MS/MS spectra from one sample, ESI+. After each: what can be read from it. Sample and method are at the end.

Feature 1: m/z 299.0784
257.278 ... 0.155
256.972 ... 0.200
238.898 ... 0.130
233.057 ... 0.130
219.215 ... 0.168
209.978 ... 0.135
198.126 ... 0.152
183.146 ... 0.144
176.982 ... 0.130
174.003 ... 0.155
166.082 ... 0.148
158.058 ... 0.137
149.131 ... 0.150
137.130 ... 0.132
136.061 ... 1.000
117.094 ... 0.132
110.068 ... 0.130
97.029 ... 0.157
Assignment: Low-mass fragments fit 97.029 C5H5O2+. No confident formula. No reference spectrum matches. Observed at 2.4 min.

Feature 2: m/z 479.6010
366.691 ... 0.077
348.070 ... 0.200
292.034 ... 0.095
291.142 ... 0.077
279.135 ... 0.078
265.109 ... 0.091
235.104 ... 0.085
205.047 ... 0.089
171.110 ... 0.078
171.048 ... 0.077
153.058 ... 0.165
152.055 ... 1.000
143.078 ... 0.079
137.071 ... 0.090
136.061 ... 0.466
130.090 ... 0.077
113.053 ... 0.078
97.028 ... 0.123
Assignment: Low-mass fragments fit 97.028 C5H5O2+. No confident formula. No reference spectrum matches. Observed at 2.9 min.

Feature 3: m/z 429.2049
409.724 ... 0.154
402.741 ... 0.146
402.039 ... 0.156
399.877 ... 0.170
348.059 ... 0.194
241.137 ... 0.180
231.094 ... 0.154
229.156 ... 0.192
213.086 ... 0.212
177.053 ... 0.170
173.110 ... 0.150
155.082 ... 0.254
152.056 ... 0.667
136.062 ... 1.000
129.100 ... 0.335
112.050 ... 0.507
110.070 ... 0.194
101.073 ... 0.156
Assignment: No confident formula. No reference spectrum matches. Observed at 2.9 min.

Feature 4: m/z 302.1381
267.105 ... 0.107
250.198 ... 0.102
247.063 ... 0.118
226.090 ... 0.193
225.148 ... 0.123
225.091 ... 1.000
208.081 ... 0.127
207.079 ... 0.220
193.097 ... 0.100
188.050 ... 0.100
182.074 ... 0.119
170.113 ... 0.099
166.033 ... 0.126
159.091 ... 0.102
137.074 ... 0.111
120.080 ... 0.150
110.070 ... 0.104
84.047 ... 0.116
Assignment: Tentative composition C17H20NO4+. Observed at 3.6 min.

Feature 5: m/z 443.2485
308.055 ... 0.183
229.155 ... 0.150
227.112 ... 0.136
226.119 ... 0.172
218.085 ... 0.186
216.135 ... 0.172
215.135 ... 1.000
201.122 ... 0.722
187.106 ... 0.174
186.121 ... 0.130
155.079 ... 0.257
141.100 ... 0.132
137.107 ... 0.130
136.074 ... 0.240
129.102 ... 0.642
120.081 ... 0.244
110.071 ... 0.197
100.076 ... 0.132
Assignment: Low-mass fragments fit 137.107 C8H13N2+, 120.081 C8H10N+, 100.076 C5H10NO+. Possible markers: 120.081 (phenylalanine immonium). No confident formula. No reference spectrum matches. Observed at 3.6 min.

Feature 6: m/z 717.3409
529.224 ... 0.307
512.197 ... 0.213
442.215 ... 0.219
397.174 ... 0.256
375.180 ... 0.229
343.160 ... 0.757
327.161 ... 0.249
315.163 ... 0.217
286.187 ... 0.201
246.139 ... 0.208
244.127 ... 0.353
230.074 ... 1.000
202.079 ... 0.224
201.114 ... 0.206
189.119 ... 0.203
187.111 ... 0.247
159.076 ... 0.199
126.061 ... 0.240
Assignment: Low-mass fragments fit 159.076 C6H11N2O3+. No confident formula. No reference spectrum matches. Observed at 3.7 min.

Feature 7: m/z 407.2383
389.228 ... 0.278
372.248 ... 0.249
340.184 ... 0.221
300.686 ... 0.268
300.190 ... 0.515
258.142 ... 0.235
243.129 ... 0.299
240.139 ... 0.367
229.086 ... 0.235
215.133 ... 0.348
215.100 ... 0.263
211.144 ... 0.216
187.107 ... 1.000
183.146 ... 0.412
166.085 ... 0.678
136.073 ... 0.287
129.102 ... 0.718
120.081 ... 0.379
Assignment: Losses from the precursor: H2O to 389.228. Low-mass fragments fit 120.081 C8H10N+. Possible markers: 120.081 (phenylalanine immonium). No confident formula. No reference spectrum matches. Observed at 3.8 min.

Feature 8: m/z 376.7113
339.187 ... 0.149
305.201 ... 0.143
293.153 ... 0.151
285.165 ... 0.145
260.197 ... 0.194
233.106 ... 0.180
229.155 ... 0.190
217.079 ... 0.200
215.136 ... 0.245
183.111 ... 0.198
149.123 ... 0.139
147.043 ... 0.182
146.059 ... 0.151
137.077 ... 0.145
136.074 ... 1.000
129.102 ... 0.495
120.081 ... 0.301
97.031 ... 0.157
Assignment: Low-mass fragments fit 129.102 C6H13N2O+, 120.081 C8H10N+. Possible markers: 120.081 (phenylalanine immonium). No confident formula. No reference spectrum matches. Observed at 3.8 min.

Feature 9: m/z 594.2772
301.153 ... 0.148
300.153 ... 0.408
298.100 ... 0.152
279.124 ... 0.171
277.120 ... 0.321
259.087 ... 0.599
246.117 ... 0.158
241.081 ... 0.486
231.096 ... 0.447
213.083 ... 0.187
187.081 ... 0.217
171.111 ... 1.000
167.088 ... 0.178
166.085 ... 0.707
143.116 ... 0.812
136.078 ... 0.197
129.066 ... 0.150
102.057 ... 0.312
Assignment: No confident formula. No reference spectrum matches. Observed at 3.8 min.

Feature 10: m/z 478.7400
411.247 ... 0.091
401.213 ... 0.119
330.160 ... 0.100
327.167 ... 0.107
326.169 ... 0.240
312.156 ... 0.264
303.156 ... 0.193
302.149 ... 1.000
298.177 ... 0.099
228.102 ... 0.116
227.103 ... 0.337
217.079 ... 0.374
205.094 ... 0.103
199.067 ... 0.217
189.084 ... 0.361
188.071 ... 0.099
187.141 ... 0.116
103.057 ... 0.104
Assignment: No confident formula. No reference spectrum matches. Observed at 4.5 min.

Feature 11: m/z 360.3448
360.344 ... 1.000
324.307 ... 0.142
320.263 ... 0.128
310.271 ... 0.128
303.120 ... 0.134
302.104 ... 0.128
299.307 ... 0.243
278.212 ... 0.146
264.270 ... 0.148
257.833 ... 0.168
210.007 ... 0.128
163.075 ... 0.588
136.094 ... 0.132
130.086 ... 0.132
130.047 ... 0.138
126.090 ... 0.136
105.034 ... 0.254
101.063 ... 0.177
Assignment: Tentative composition C21H46NO3+. Much of the strong signal is not assigned to this ion. Observed at 6.4 min.

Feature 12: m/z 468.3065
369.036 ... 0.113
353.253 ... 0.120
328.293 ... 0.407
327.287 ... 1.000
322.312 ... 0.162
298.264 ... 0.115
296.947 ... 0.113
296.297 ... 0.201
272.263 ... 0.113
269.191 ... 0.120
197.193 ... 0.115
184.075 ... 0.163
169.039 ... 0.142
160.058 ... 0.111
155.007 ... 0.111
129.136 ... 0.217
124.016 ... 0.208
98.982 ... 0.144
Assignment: Tentative composition C22H47NO7P+. Observed at 6.7 min.

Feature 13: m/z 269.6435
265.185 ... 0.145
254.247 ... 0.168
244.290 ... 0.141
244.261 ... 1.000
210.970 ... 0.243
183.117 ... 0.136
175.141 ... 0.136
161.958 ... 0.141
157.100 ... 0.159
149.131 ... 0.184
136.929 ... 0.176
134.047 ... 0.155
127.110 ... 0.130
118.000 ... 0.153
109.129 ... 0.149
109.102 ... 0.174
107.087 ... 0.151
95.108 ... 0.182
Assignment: No confident formula. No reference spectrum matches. Observed at 7.0 min.

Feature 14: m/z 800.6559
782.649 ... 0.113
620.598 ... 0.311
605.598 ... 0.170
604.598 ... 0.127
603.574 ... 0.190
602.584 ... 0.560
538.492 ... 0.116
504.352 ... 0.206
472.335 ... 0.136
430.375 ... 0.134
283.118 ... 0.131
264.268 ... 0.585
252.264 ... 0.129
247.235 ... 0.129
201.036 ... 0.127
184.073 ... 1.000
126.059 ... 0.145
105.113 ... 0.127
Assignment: Losses from the precursor: H2O to 782.649, C6H12O6 to 620.598. Low-mass fragments fit 105.113 C3H13N4+. No confident formula. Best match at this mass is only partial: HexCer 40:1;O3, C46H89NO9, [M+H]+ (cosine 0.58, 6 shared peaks). Observed at 7.4 min.

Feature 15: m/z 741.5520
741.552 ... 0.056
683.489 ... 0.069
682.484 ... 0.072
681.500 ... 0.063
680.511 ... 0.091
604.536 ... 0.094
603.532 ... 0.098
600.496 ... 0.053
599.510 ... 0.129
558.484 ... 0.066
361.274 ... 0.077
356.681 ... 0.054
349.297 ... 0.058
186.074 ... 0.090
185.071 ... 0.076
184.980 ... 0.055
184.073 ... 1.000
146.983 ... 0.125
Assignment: Tentative composition C41H78N2O7P+. Observed at 8.9 min.
Assigned peaks: 146.983 = C4H4O4P+ | 184.073 = C5H15NO4P+ | 186.074 = C8H12NO4+ | 558.484 = C36H64NO3+ | 600.496 = C38H66NO4+ | 741.552 = C41H78N2O7P+ precursor

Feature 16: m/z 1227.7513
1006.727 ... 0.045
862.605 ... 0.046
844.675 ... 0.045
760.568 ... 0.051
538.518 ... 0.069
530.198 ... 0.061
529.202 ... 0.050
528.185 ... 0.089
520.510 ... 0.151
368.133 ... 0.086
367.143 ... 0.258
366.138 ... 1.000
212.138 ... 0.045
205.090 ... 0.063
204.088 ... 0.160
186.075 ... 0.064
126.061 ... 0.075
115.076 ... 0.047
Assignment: Ion C60H111N2O23+, likely [M+H]+ of C60H110N2O23; structure open. Observed at 9.0 min.
Assigned peaks: 186.075 = C8H12NO4+ | 204.088 = C11H12N2O2+• | 366.138 = C14H24NO10+ | 368.133 = C17H22NO8+ | 760.568 = C45H78NO8+ | 862.605 = C42H88NO16+
Possible structures for C60H110N2O23 [M+H]+ (probability): GA1 d18:1/16:0, CCCCCCCCCCCCCC=CC(O)C(COC1OC(CO)C(OC2OC(CO)C(OC3OC(CO)C(O)C(OC4OC(CO)C(O)C(O)C4O)C3NC(C)=O)C(O)C2O)C(O)C1O)NC(=O)CCCCCCCCCCCCCCC (0.08) | Gb4Cer d18:1/16:0, CCCCCCCCCCCCCC=CC(O)C(COC1OC(CO)C(OC2OC(CO)C(OC3OC(CO)C(O)C(OC4OC(CO)C(O)C(O)C4NC(C)=O)C3O)C(O)C2O)C(O)C1O)NC(=O)CCCCCCCCCCCCCCC (0.08) | GA1 d18:0/32:6, CCCCCCCCCC=CCCCCC(=O)NC(COC1OC(CO)C(OC2OC(CO)C(OC3OC(CO)C(O)C(OC4OC(CO)C(O)C(O)C4O)C3NC(C)=O)C(O)C2O)C(O)C1O)C(O)CCCCCCCCCCCCCCC (0.06) | GA1 d18:0/28:5, CCCCCCC=CCCCCCCCC(=O)NC(COC1OC(CO)C(OC2OC(CO)C(OC3OC(CO)C(O)C(OC4OC(CO)C(O)C(O)C4O)C3NC(C)=O)C(O)C2O)C(O)C1O)C(O)CCCCCCCCCCCCCCC (0.06) | GA1 d20:0/14:1, CCCCC=CCCCCCCCC(=O)NC(COC1OC(CO)C(OC2OC(CO)C(OC3OC(CO)C(O)C(OC4OC(CO)C(O)C(O)C4O)C3NC(C)=O)C(O)C2O)C(O)C1O)C(O)CCCCCCCCCCCCCCCCC (0.05) | not listed (0.67)

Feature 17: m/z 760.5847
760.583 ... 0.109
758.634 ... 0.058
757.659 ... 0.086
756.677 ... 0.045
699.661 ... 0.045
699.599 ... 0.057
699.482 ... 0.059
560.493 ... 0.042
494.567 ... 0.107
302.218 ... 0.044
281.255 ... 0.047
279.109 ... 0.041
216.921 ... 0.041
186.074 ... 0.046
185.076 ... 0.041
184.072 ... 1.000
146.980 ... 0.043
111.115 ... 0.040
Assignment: Probably PC 34:1, C42H82NO8P, as [M+H]+. Observed at 11.2 min.
Assigned peaks: 184.072 = C5H15NO4P+ | 494.567 = C34H72N+ | 760.583 = C42H83NO8P+ precursor

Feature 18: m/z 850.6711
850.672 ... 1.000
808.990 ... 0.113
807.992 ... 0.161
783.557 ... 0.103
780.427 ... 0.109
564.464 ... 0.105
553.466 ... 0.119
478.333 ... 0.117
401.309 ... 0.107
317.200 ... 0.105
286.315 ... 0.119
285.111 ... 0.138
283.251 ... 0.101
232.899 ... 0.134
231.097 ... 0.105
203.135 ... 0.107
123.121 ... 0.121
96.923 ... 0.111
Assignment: Tentative composition C48H93NNaO9+. This ion alone may not settle the call. Observed at 12.1 min.

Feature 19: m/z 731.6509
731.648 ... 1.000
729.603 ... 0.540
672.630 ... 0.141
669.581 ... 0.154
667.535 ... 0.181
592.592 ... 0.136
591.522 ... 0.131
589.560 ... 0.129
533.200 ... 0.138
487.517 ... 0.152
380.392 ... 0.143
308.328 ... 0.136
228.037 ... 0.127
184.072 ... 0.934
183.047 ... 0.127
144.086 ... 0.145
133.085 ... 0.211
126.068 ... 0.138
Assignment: No confident formula. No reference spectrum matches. Observed at 12.8 min.

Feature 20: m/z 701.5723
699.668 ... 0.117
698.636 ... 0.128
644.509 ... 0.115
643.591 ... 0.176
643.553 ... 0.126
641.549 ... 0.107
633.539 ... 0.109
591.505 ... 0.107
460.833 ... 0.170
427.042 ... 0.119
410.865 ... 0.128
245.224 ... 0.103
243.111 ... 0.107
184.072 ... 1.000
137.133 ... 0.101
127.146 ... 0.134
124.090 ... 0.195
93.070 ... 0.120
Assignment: Low-mass fragments fit 137.133 C10H17+, 93.070 C7H9+. No confident formula. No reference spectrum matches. Observed at 12.9 min.

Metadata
Organism: Homo sapiens
MS platform: maXis
Study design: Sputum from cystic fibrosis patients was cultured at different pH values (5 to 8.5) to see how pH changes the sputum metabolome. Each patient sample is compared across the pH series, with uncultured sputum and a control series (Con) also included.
Dose: pH 8.5
Material: cystic fibrosis sputum
Clinical group: cystic fibrosis
Treatment: culture in medium at set pH
Data set: WinCF pH Experiment Dec 2015
